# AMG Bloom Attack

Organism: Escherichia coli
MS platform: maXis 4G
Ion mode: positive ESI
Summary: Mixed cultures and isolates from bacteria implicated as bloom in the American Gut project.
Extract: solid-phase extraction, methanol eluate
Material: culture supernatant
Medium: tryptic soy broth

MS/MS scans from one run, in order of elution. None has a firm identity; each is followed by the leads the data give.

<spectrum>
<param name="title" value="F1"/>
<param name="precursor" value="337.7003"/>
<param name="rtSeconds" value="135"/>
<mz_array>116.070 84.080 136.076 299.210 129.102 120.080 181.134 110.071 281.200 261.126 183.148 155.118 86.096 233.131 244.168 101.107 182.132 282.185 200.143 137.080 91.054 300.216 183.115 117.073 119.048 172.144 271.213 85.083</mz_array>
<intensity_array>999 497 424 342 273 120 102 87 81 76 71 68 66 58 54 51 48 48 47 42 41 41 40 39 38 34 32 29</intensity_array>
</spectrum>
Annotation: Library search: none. No formula scored well. Fragments with one fitting formula: 116.070 C5H10NO2+, 101.107 C5H13N2+, 86.096 C5H12N+, 84.080 C5H10N+. Often a marker: 84.080 (lysine or pipecolate immonium); isomers are possible.

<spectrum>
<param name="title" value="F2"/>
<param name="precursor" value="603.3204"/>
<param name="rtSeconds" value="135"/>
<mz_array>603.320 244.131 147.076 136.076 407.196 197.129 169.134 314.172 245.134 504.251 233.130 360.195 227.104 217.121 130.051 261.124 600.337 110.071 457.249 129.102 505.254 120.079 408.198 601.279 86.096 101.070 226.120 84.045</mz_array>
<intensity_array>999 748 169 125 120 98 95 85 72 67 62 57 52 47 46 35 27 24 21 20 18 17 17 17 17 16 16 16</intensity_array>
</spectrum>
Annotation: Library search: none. Tentative formulas, best first: C31H47N4O6S+, score 0.14.

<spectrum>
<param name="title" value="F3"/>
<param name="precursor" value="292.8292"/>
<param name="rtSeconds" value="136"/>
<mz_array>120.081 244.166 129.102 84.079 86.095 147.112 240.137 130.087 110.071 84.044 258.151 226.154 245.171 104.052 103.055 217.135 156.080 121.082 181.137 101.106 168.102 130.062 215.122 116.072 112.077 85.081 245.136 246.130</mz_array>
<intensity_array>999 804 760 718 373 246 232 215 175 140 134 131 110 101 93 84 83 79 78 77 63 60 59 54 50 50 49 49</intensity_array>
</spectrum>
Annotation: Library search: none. No formula scored well. Fragments with one fitting formula: 86.095 C5H12N+, 84.079 C5H10N+. Often a marker: 86.095 (leucine or isoleucine immonium), 84.079 (lysine or pipecolate immonium); isomers are possible.

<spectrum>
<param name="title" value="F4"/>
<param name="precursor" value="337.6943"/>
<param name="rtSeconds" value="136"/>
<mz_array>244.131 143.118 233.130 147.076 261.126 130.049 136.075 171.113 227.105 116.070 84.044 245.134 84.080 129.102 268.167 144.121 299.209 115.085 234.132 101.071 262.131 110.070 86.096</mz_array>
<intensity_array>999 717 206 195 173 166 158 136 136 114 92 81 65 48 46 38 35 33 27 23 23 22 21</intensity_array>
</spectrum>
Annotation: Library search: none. No formula scored well. Fragments with one fitting formula: 116.070 C5H10NO2+, 84.080 C5H10N+.

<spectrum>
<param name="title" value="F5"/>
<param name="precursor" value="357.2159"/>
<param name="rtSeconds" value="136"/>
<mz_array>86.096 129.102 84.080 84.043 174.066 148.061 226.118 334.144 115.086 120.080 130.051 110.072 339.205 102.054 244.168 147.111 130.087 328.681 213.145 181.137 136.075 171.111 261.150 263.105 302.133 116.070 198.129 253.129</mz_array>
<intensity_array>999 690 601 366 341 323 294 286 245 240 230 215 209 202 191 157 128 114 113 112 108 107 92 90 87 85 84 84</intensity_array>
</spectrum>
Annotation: Tentative composition C16H29N4O5+. Estimated probability 0.62.
Peak assignments: 339.205: C16H27N4O4+; 253.129: C11H17N4O3+; 226.118: C10H16N3O3+; 198.129: C14H16N+; 174.066: C9H8N3O+; 171.111: C8H15N2O2+; 148.061: C5H10NO4+; 136.075: C8H10NO+; 130.087: C6H12NO2+; 129.102: C6H13N2O+; 120.080: C8H10N+; 116.070: C5H10NO2+; 115.086: C5H11N2O+; 110.072: C5H8N3+; 102.054: C4H8NO2+; 86.096: C5H12N+; 84.080: C5H10N+

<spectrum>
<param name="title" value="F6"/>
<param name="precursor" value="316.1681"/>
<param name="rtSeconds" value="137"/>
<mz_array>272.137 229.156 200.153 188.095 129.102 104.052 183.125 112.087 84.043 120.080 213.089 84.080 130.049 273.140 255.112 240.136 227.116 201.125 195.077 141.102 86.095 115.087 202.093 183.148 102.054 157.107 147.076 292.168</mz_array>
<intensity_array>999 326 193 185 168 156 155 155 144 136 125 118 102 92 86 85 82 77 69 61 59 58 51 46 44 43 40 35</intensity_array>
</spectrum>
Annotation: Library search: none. No formula scored well. Fragments with one fitting formula: 115.087 C5H11N2O+, 86.095 C5H12N+, 84.080 C5H10N+.

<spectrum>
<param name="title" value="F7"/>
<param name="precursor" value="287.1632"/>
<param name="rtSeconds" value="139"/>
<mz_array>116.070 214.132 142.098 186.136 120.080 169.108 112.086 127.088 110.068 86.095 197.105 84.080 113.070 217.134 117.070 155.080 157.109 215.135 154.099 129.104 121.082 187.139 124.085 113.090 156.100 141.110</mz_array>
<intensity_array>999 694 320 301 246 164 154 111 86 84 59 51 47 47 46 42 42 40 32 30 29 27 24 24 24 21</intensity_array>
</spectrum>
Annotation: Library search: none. Tentative formulas, best first: C14H19N6O+, score 0.08. Fragments with one fitting formula: 127.088 C6H11N2O+, 84.080 C5H10N+.

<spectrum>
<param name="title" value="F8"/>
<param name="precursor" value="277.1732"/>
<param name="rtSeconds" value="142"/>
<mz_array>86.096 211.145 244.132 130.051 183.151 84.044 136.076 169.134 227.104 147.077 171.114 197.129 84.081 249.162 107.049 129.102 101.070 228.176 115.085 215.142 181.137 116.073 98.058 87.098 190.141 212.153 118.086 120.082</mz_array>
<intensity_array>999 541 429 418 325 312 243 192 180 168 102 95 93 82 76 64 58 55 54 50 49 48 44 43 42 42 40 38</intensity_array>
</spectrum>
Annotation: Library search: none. Tentative formulas, best first: C12H25N2O5+, score 0.13. Fragments with one fitting formula: 115.085 C5H11N2O+, 101.070 C4H9N2O+, 86.096 C5H12N+, 84.081 C5H10N+. Often a marker: 86.096 (leucine or isoleucine immonium); isomers are possible.

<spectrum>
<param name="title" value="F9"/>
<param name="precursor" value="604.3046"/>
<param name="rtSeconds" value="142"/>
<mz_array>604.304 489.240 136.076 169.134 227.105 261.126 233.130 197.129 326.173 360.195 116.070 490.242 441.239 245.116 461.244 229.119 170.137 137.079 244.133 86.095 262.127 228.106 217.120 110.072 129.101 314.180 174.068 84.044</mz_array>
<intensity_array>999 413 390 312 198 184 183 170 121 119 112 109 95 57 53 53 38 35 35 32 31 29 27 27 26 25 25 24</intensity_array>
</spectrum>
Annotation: Likely formula C29H41N5O9 ([M+H]+, ion C29H42N5O9+). This scan alone may not settle the call. Estimated probability 0.71.
Ranked candidates for C29H41N5O9 [M+H]+: beta-casochemotide-1, CC(C)C(NC(=O)C1CCCN1C(=O)C(N)Cc1ccc(O)cc1)C(=O)NC(CCC(=O)O)C(=O)N1CCCC1C(=O)O (0.52); none of these (0.48)
Peak assignments: 604.304: C29H42N5O9+ (precursor); 441.239: C25H33N2O5+; 261.126: C19H17O+; 245.116: C15H17O3+; 244.133: C15H18NO2+; 229.119: C10H17N2O4+; 197.129: C10H17N2O2+; 169.134: C9H17N2O+; 136.076: C8H10NO+; 129.101: C6H13N2O+; 116.070: C5H10NO2+; 110.072: C5H8N3+; 86.095: C5H12N+; 84.044: C4H6NO+

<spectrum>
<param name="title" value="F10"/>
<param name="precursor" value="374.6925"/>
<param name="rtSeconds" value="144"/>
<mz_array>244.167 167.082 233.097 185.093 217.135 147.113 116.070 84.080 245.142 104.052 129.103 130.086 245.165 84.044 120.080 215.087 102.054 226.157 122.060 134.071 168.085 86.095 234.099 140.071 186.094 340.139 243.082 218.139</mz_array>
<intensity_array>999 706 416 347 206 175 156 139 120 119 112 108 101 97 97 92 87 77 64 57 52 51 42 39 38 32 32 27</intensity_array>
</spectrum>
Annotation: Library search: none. No formula scored well. Fragments with one fitting formula: 129.103 C6H13N2O+, 116.070 C5H10NO2+, 102.054 C4H8NO2+, 86.095 C5H12N+, 84.080 C5H10N+.

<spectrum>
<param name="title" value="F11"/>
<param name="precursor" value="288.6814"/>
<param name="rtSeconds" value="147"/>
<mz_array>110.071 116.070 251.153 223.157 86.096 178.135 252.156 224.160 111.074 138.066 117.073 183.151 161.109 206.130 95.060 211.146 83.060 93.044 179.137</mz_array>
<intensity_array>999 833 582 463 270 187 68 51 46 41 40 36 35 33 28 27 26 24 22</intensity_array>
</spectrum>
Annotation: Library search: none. No formula scored well. Fragments with one fitting formula: 86.096 C5H12N+. Often a marker: 86.096 (leucine or isoleucine immonium); isomers are possible.

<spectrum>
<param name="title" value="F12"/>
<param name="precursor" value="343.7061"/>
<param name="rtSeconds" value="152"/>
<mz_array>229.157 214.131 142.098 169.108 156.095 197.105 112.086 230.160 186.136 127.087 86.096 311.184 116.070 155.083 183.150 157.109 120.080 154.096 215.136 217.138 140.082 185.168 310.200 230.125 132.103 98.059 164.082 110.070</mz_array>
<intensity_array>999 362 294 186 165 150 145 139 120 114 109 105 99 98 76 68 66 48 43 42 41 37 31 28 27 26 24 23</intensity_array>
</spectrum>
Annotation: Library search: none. No formula scored well. Fragments with one fitting formula: 116.070 C5H10NO2+, 86.096 C5H12N+.

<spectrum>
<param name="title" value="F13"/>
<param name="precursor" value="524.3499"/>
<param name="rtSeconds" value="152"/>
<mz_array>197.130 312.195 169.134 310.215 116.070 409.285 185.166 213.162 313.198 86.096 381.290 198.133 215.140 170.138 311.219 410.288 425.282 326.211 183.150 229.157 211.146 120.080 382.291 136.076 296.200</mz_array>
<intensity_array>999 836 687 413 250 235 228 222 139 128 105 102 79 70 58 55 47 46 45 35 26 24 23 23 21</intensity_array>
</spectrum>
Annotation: Likely formula C26H45N5O6 ([M+H]+, ion C26H46N5O6+). This scan alone may not settle the call. Estimated probability 0.74.
Ranked candidates for C26H45N5O6 [M+H]+: CC(C)CC(NC(=O)C(N)C(C)C)C(=O)N1CCCC1C(=O)NC(C(=O)N1CCCC1C(=O)O)C(C)C (0.43); none of these (0.57)
Peak assignments: 381.290: C25H37N2O+; 312.195: C15H26N3O4+; 310.215: C16H28N3O3+; 215.140: C10H19N2O3+; 197.130: C10H17N2O2+; 185.166: C10H21N2O+; 183.150: C10H19N2O+; 169.134: C9H17N2O+; 116.070: C5H10NO2+; 86.096: C5H12N+

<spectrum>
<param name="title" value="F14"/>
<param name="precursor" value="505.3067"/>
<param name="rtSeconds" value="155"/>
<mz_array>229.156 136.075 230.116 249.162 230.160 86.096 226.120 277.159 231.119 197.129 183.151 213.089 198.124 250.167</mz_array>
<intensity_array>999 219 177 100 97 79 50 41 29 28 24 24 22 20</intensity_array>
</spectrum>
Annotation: Likely formula C26H40N4O6 ([M+H]+, ion C26H41N4O6+). Estimated probability 0.88.
Peak assignments: 277.159: C20H21O+; 230.116: C14H16NO2+; 136.075: C8H10NO+; 86.096: C5H12N+

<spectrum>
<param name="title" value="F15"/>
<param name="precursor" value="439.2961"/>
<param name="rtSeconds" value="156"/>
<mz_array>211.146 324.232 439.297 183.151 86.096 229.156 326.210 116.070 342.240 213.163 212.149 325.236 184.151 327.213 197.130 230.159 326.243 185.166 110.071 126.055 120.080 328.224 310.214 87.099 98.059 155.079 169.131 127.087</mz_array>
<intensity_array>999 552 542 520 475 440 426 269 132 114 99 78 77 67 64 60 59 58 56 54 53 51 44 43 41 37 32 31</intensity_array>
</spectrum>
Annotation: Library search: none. No formula scored well. Fragments with one fitting formula: 116.070 C5H10NO2+, 86.096 C5H12N+. Often a marker: 86.096 (leucine or isoleucine immonium); isomers are possible.

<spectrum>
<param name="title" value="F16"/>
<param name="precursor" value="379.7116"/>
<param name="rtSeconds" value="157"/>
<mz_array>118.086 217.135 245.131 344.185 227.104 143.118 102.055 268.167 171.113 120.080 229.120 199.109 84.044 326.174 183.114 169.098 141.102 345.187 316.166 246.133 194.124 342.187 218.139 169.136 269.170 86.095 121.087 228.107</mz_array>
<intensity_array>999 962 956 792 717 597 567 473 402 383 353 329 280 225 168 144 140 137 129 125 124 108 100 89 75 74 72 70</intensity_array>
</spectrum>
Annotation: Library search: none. No formula scored well. Fragments with one fitting formula: 118.086 C5H12NO2+, 102.055 C4H8NO2+, 86.095 C5H12N+.

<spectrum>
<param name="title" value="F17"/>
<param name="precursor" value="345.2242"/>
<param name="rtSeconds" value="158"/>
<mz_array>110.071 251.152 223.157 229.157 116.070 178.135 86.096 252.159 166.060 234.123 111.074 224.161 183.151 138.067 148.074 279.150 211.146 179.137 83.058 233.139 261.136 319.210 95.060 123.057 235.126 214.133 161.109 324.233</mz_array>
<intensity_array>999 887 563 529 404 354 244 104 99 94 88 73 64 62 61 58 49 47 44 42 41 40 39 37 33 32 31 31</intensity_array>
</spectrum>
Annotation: Probably not a sample metabolite as such: magnesium adduct ion, MgC13H34N2O5Na+. Estimated probability 0.51.

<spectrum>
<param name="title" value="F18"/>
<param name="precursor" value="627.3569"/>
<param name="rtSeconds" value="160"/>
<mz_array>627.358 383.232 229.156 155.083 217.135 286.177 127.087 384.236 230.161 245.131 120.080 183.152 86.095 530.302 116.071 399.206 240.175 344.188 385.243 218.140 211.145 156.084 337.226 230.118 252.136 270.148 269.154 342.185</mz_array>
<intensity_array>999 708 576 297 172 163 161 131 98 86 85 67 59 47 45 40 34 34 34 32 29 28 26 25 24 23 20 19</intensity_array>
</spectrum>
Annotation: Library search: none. No formula scored well. Fragments with one fitting formula: 116.071 C5H10NO2+, 86.095 C5H12N+.

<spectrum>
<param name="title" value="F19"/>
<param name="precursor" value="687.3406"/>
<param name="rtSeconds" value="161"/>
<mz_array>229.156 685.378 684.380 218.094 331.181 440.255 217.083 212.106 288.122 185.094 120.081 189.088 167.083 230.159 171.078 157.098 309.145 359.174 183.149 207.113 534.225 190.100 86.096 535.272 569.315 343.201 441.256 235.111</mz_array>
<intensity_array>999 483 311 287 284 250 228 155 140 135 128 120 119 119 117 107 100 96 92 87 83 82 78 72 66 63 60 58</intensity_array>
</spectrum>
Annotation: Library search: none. No formula scored well. Fragments with one fitting formula: 120.081 C8H10N+, 86.096 C5H12N+.
